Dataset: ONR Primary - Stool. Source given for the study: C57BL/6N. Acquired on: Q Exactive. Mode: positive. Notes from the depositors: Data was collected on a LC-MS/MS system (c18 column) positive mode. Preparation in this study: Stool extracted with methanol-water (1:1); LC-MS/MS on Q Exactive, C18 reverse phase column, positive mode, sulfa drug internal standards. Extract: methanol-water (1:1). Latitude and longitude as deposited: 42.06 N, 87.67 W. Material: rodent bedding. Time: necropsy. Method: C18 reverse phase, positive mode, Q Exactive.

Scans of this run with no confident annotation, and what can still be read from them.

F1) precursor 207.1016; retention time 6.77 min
**major [above 25% of base peak]** 207.1015 [C12H15O3+ precursor]	189.0906 [C12H13O2+ (H2O lost)]	161.0596 [C10H9O2+ (C2H6O lost)]	149.0597 [C9H9O2+ (C3H6O lost)]	123.0440 [C7H7O2+ (C5H8O lost)]	84.9597
**minor [below 25%]** 165.0546 [C9H9O3+ (C3H6 lost)]	164.0466 [C9H8O3+•]	160.0519 [C10H8O2+•]	151.0390 [C8H7O3+ (C4H8 lost)]	143.9969	137.0596 [C8H9O2+ (C4H6O lost)]	115.9640	102.9699
Result: Likely formula C12H14O3 ([M+H]+, ion C12H15O3+).
Possible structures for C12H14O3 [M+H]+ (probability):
  CC12CCC(Cc3cc(O)c(O)cc31)O2 (0.07)
  spiro[3,4-dihydrochromene-2,2'-oxolane]-6-ol, Oc1ccc2c(c1)CCC1(CCCO1)O2 (0.05)
  Bruguierol C, CC12CCC(Cc3cc(O)cc(O)c31)O2 (0.04)
  not listed (0.84)

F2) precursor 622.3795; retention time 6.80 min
**major [above 25% of base peak]** 273.0605 [C11H13O8+]	231.0503 [C9H11O7+]	127.0389 [C6H7O3+]	109.0284 [C6H5O2+]	85.0284 [C4H5O2+]	81.0335 [C5H5O+]
**minor [below 25%]** 291.0703 [C11H15O9+]	255.0500 [C11H11O7+]	213.0384 [C9H9O6+]	187.0596 [C8H11O5+]	145.0498 [C6H9O4+]	99.0441 [C5H7O2+]	97.0283 [C5H5O2+]
Result: Ion formula probably C30H56NO12+.
Possible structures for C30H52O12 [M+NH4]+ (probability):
  CCCCCC=CCC=CCCCCCCCC(=O)OCC1(OC2OC(CO)C(O)C(O)C2O)OC(CO)C(O)C1O (0.19)
  CCCCCC=CCC=CCCCCCCCC(=O)OC1C(O)C(CO)OC1(CO)OC1OC(CO)C(O)C(O)C1O (0.09)
  CCCCCC=CCC=CCCCCCCCC(=O)OCC1OC(OC2OC(CO)C(O)C(O)C2O)C(O)C(O)C1O (0.06)
  CCCCCC=CCC=CCCCCCCCC(=O)OCC1OC(CO)(OC2OC(CO)C(O)C(O)C2O)C(O)C1O (0.05)
  CCCCCC=CCC=CCCCCCCCC(=O)OCC1OC(OC2C(CO)OC(O)C(O)C2O)C(O)C(O)C1O (0.03)
  not listed (0.58)

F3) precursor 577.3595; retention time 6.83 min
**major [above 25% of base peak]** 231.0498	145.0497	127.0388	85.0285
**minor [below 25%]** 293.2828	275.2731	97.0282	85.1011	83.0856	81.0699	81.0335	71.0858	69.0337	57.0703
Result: By mass alone: 145.0497 C6H9O4+, 127.0388 C6H7O3+, 97.0282 C5H5O2+, 85.1011 C6H13+, 85.0285 C4H5O2+, 83.0856 C6H11+, 81.0699 C6H9+, 81.0335 C5H5O+, 71.0858 C5H11+, 69.0337 C4H5O+, 57.0703 C4H9+. No formula scored well. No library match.

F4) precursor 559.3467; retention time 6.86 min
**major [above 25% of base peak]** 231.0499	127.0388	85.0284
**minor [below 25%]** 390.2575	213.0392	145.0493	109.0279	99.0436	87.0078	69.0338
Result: By mass alone: 127.0388 C6H7O3+, 87.0078 C3H3O3+, 85.0284 C4H5O2+, 69.0338 C4H5O+. No formula scored well. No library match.

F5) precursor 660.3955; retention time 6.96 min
**major [above 25% of base peak]** 127.0389 [C6H7O3+]	109.0283 [C6H5O2+]	81.0337 [C5H5O+]
**minor [below 25%]** 291.0702 [C11H15O9+]	273.0596 [C11H13O8+]	255.0493 [C11H11O7+]	231.0500 [C9H11O7+]	213.0397 [C9H9O6+]	187.0601 [C8H11O5+]	145.0497 [C6H9O4+]	99.0440 [C5H7O2+]	97.0284 [C5H5O2+]	85.0283 [C4H5O2+]	69.0337 [C4H5O+]
Result: Ion formula probably C33H58NO12+.

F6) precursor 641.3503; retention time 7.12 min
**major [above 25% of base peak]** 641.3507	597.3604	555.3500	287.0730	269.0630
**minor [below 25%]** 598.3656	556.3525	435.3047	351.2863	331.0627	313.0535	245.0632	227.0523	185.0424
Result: Losses from the precursor: CO2 to 597.3604, C3H2O3 to 555.3500. No formula scored well. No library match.

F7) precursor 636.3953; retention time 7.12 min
**major [above 25% of base peak]** 273.0603 [C11H13O8+]	231.0500 [C9H11O7+]	127.0390 [C6H7O3+]	109.0284 [C6H5O2+]	85.0285 [C4H5O2+]
**minor [below 25%]** 291.0707 [C11H15O9+]	255.0498 [C11H11O7+]	213.0394 [C9H9O6+]	187.0602 [C8H11O5+]	145.0495 [C6H9O4+]	99.0441 [C5H7O2+]	97.0285 [C5H5O2+]	81.0336 [C5H5O+]	69.0338 [C4H5O+]
Result: Ion formula probably C31H58NO12+.
Possible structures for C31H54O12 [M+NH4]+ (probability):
  CCCCCCCCCC(CCCCCCCCCC(=O)O)OC1OC(COC(C)=O)C(O)C(O)C1OC(=O)CC(=O)O (0.18)
  CCCCCCCCCC(CCCCCCCCCC(=O)O)OC1OC(COC(C)=O)C(O)C(OC(=O)CC(=O)O)C1O (0.05)
  not listed (0.77)

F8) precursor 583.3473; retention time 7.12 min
**major [above 25% of base peak]** 135.1168 [C10H15+]	127.0390 [C6H7O3+]	121.1012 [C9H13+]	109.0284 [C6H5O2+]	95.0855 [C7H11+]	83.0857 [C6H11+]	81.0700 [C6H9+]	81.0337 [C5H5O+]
**minor [below 25%]** 255.0498 [C11H11O7+]	187.0602 [C8H11O5+]	99.0440 [C5H7O2+]	97.1012 [C7H13+]	85.0285 [C4H5O2+]	69.0702 [C5H9+]
Result: Ion formula probably C31H51O10+. Another ion of the same compound would help confirm this.

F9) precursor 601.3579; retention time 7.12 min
**major [above 25% of base peak]** 127.0390 [C6H7O3+]	109.0284 [C6H5O2+]	81.0337 [C5H5O+]
**minor [below 25%]** 273.0601 [C11H13O8+]	255.0500 [C11H11O7+]	231.0502 [C9H11O7+]	213.0394 [C9H9O6+]	187.0601 [C8H11O5+]	169.0495 [C8H9O4+]	99.0440 [C5H7O2+]	97.0285 [C5H5O2+]	85.0285 [C4H5O2+]	69.0338 [C4H5O+]	57.0704 [C4H9+]
Result: Ion formula probably C31H53O11+.

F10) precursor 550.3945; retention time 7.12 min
**major [above 25% of base peak]** 187.0600 [C8H11O5+]	145.0495 [C6H9O4+]	109.0284 [C6H5O2+]	85.0285 [C4H5O2+]
**minor [below 25%]** 311.2939 [C20H39O2+]	293.2835 [C20H37O+]	205.0707 [C8H13O6+]	127.0389 [C6H7O3+]	99.0441 [C5H7O2+]	97.0284 [C5H5O2+]	81.0336 [C5H5O+]	71.0858 [C5H11+]	69.0338 [C4H5O+]
Result: Ion formula probably C28H56NO9+.

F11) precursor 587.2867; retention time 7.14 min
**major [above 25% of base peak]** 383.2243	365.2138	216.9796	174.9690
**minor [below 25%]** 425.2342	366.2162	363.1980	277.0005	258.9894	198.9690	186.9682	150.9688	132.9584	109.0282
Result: Losses from the precursor: C6H10O5 to 425.2342. By mass alone: 109.0282 C6H5O2+. Candidate ion formulas, none certain: C28H44N4NaO6S+ 0.08. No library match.

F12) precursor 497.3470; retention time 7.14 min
**major [above 25% of base peak]** 135.1168 [C10H15+]	127.0390 [C6H7O3+]	121.1012 [C9H13+]	109.0285 [C6H5O2+]	103.0391 [C4H7O3+]	97.1011 [C7H13+]	95.0856 [C7H11+]	83.0857 [C6H11+]	81.0700 [C6H9+]	81.0336 [C5H5O+]	69.0702 [C5H9+]	69.0338 [C4H5O+]	67.0546 [C5H7+]
**minor [below 25%]** 187.0604 [C8H11O5+]
Result: Ion formula probably C28H49O7+.

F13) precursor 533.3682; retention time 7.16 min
**major [above 25% of base peak]** 187.0600 [C8H11O5+]	145.0496 [C6H9O4+]	127.0391 [C6H7O3+]	109.0285 [C6H5O2+]	85.0285 [C4H5O2+]
**minor [below 25%]** 311.2931 [C20H39O2+]	293.2831 [C20H37O+]	275.2733 [C20H35+]	205.0708 [C8H13O6+]	97.0283 [C5H5O2+]	81.0338 [C5H5O+]	71.0858 [C5H11+]	69.0338 [C4H5O+]	57.0703 [C4H9+]
Result: Ion formula probably C28H53O9+.

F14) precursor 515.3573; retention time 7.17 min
**major [above 25% of base peak]** 187.0601 [C8H11O5+]	127.0390 [C6H7O3+]	85.0285 [C4H5O2+]
**minor [below 25%]** 488.2348	293.1784	145.0484	121.1010 [C9H13+]	109.0286 [C6H5O2+]	107.0852 [C8H11+]	97.0285 [C5H5O2+]	95.0854 [C7H11+]	81.0701 [C6H9+]	81.0334 [C5H5O+]	69.0339 [C4H5O+]
Result: Ion formula probably C28H51O8+. Another ion of the same compound would help confirm this.

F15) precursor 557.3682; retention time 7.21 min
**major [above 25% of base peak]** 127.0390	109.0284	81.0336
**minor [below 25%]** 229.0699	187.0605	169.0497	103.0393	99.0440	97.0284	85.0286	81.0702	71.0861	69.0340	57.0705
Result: By mass alone: 169.0497 C8H9O4+, 127.0390 C6H7O3+, 109.0284 C6H5O2+, 103.0393 C4H7O3+, 99.0440 C5H7O2+, 97.0284 C5H5O2+, 85.0286 C4H5O2+, 81.0702 C6H9+, 81.0336 C5H5O+, 71.0861 C5H11+, 69.0340 C4H5O+. No formula scored well. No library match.
